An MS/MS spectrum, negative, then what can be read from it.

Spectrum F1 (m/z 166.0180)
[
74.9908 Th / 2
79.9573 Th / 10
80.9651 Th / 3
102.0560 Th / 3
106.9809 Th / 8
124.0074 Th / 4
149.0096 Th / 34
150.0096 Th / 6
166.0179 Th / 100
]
The ion is C4H8NO4S-. Retention 66 s. CE 30.

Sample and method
Mass spectrometer: Thermo Orbitrap Exploris 120
Study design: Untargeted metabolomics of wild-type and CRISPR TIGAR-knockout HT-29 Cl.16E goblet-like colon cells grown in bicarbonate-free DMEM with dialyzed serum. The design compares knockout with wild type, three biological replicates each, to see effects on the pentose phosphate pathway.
This injection: run type: pooled QC; chromatography: HILIC; ACQUITY UPLC BEH Amide (150 x 2.1 mm, 1.7 μm); material: Tumor cells
Title: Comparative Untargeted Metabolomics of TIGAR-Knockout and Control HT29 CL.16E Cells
